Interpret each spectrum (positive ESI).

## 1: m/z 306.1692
95.0488 = 1 C6H7O+
110.0964 = 3 C7H12N+
140.1070 = 17 C8H14NO+
160.1122 = 2 C11H14N+
178.1592 = 2 C12H20N+
225.0764 = 2
253.0708 = 2
253.1058 = 2
260.1275 = 2 C15H18NO3+ (loss of C2H6O)
260.1653 = 2 C16H22NO2+ (loss of CH2O2)
271.0811 = 3
271.1156 = 2
288.0923 = 2
288.1274 = 3
288.1597 = 4 C17H22NO3+ (loss of H2O)
288.1957 = 1
289.1208 = 1
306.1698 = 100 C17H24NO4+ (precursor)
ID: Best ion formula, uncertain: C17H24NO4+. Elutes at 174 s.

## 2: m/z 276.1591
155.0705 = 1 C8H11O3+
181.0855 = 1 C10H13O3+ (loss of C6H9N)
204.1380 = 2 C13H18NO+ (loss of C3H4O2)
213.0752 = 1
214.1584 = 1 C15H20N+ (loss of CH2O3)
216.1382 = 5 C14H18NO+ (loss of C2H4O2)
223.0969 = 1
230.1180 = 1 C14H16NO2+ (loss of C2H6O)
230.1540 = 3 C15H20NO+ (loss of CH2O2)
232.1331 = 1 C14H18NO2+ (loss of C2H4O)
232.1696 = 2 C15H22NO+ (loss of CO2)
240.1382 = 1 C16H18NO+ (loss of 2 H2O)
241.0707 = 1
241.1067 = 1
258.0392 = 2
258.1504 = 8
259.1121 = 1
276.1593 = 100 C16H22NO3+ (precursor)
ID: Best ion formula, uncertain: C16H22NO3+. Elutes at 175 s.

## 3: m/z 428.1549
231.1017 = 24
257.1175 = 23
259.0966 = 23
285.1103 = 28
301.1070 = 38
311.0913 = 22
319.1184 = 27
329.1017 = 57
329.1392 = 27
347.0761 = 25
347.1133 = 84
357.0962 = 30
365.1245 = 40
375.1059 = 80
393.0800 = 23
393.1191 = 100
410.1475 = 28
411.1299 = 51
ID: Likely formula C19H22O10 ([M+NH4]+, ion C19H26NO10+). Elutes at 175 s.

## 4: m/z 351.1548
176.1432 = 2
242.1039 = 4
259.1028 = 2
260.1144 = 4
273.1220 = 4
287.1010 = 2
289.1551 = 3
291.1331 = 3 C15H19N2O4+ (loss of C2H4O2)
301.1175 = 16 C16H17N2O4+ (loss of CH6O2)
305.1137 = 3 C15H17N2O5+ (loss of C2H6O)
305.1469 = 3
315.1310 = 4
319.1286 = 71 C16H19N2O5+ (loss of CH4O)
333.1055 = 5
333.1437 = 15 C17H21N2O5+ (loss of H2O)
334.1324 = 2
351.1556 = 100 C17H23N2O6+ (precursor)
ID: Best ion formula, uncertain: C17H23N2O6+. Elutes at 176 s.

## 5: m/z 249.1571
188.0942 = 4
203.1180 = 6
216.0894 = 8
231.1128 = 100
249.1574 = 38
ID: The ion is C12H22N2NaO2+. This ion alone may not settle the call. Much of the strong signal is not assigned to this ion. Elutes at 177 s.

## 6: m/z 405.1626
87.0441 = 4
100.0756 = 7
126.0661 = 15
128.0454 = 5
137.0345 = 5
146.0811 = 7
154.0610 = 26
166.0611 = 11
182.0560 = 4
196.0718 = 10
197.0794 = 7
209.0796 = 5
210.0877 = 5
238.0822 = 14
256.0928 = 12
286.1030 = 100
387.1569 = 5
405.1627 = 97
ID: Small ions: 154.0610 C6H8N3O2+, 146.0811 C6H12NO3+, 126.0661 C5H8N3O+, 100.0756 C5H10NO+. Elutes at 180 s.

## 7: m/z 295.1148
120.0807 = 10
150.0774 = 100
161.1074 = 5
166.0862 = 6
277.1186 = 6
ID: Formula candidates: C11H15N6O4+ (score 0.59, explains 73%). The first would be C11H14N6O4 as [M+H]+. Assuming C11H15N6O4+: fragments: 150.0774 C6H8N5+, 120.0807 C8H10N+. Elutes at 181 s.

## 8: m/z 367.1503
189.0902 = 11 C12H13O2+
195.1479 = 11
201.0904 = 11 C13H13O2+
243.1017 = 10 C15H15O3+
257.1163 = 12 C16H17O3+
289.1156 = 15 C12H19NO7+•
303.0884 = 16
303.1225 = 18
307.1278 = 11 C15H19N2O5+ (loss of C2H4O2)
317.1139 = 23 C16H17N2O5+ (loss of CH6O2)
321.1432 = 15
331.1236 = 20
332.1140 = 12
335.1230 = 16 C16H19N2O6+ (loss of CH4O)
349.0994 = 17
349.1386 = 61 C17H21N2O6+ (loss of H2O)
350.1263 = 21
367.1496 = 100 C17H23N2O7+ (precursor)
ID: Likely formula C17H22N2O7 ([M+H]+, ion C17H23N2O7+). This scan alone may not settle the call. Elutes at 181 s.

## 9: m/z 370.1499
105.0547 = 30 C4H9O3+
111.0439 = 34 C6H7O2+
243.1014 = 31 C15H15O3+
271.0961 = 42 C16H15O4+ (loss of CH9NO4)
289.1071 = 55 C16H17O5+ (loss of CH7NO3)
306.1006 = 31
307.1187 = 53
317.1023 = 57 C17H17O6+ (loss of 2 H2O + NH3)
317.1382 = 29
324.1085 = 30 C15H18NO7+ (loss of C2H6O)
334.0923 = 30
334.1290 = 37 C17H20NO6+ (loss of 2 H2O)
335.1136 = 100
335.1490 = 37
352.1031 = 59
352.1404 = 63
353.1239 = 85 C17H21O8+ (loss of NH3)
370.1474 = 59 C17H24NO8+ (precursor)
ID: The ion is C17H24NO8+. Elutes at 185 s.

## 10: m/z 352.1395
95.0491 = 7 C6H7O+
246.1122 = 5 C14H16NO3+
260.0914 = 51 C14H14NO4+ (loss of C3H8O3)
274.1064 = 33 C15H16NO4+ (loss of C2H6O3)
288.1240 = 11
290.2110 = 5
302.1015 = 100 C16H16NO5+ (loss of CH6O2)
306.1357 = 8
307.1288 = 6
316.1189 = 17
320.1102 = 12
334.0913 = 5
334.1315 = 29
334.1660 = 7
334.2021 = 10
335.1217 = 10
335.1616 = 11
352.1402 = 95 C17H22NO7+ (precursor)
ID: Likely formula C17H21NO7 ([M+H]+, ion C17H22NO7+). Elutes at 186 s.

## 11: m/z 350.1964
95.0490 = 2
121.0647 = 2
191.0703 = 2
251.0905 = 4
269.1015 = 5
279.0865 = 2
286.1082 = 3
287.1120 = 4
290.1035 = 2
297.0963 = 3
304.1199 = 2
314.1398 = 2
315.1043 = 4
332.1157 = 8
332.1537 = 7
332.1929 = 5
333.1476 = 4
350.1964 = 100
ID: Best ion formula, uncertain: C19H28NO5+. This scan alone may not settle the call. Elutes at 187 s.

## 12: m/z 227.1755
83.0856 = 4 C6H11+
100.1120 = 100 C6H14N+
167.0703 = 3
181.0857 = 4
209.0804 = 3
209.0995 = 4
209.1647 = 33 C12H21N2O+ (loss of H2O)
227.1750 = 45 C12H23N2O2+ (precursor)
ID: Likely formula C12H22N2O2 ([M+H]+, ion C12H23N2O2+). Elutes at 188 s.
Ranked candidates for C12H22N2O2 [M+H]+: 1,8-diazacyclotetradecane-2,7-dione, O=C1CCCCC(=O)NCCCCCCN1, p=37% | not listed, p=63%

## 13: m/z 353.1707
127.0393 = 2 C6H7O3+
157.1013 = 2 C12H13+
164.1308 = 3 C10H16N2+•
173.0956 = 3 C12H13O+
201.0897 = 3
219.1136 = 15 C12H15N2O2+
229.0851 = 2 C14H13O3+
271.0949 = 3
289.1096 = 4
307.1247 = 3
317.1098 = 3
317.1447 = 3
321.1129 = 3
321.1430 = 3
335.1217 = 12
335.1603 = 10 C17H23N2O5+ (loss of H2O)
336.1086 = 3
353.1718 = 100 C17H25N2O6+ (precursor)
ID: Likely formula C17H24N2O6 ([M+H]+, ion C17H25N2O6+). This scan alone may not settle the call. Elutes at 191 s.

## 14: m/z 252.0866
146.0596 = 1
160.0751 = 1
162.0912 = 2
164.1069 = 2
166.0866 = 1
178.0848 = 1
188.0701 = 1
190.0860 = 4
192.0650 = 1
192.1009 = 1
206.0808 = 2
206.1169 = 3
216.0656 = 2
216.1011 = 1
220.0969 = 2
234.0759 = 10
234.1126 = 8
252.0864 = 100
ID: Neutral losses: H2O to 234.0759, 2 H2O to 216.0656, CH2O2 to 206.0808, C2H4O2 to 192.0650. Small ions: 166.0866 C9H12NO2+, 164.1069 C10H14NO+, 146.0596 C9H8NO+. Elutes at 192 s.

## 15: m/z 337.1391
157.1009 = 9 C12H13+
164.0702 = 12 C9H10NO2+
173.0963 = 7 C12H13O+
185.0961 = 8 C13H13O+
227.1068 = 7 C15H15O2+
231.1023 = 7 C14H15O3+
246.1122 = 12 C14H16NO3+ (loss of C2H5NO3)
273.1154 = 12
274.1069 = 10 C15H16NO4+ (loss of CH5NO2)
277.1169 = 12
291.1314 = 17
292.1163 = 7
301.1142 = 13
305.1117 = 18
319.1278 = 60 C16H19N2O5+ (loss of H2O)
319.1646 = 16
320.1129 = 10 C16H18NO6+ (loss of NH3)
337.1383 = 100 C16H21N2O6+ (precursor)
ID: Best ion formula, uncertain: C16H21N2O6+. This scan alone may not settle the call. Elutes at 193 s.

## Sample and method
Source given for the study: environmental samples
Acquired on: Q Exactive
Study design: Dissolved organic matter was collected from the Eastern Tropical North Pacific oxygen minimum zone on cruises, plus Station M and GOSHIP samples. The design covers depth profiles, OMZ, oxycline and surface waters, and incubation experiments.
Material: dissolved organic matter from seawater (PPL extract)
Extract: solid phase extraction (PPL), methanol
Method: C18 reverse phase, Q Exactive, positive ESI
Study: Lab ETNP 2017 and 2018
Keywords: DOM, marine metabolomes
Repository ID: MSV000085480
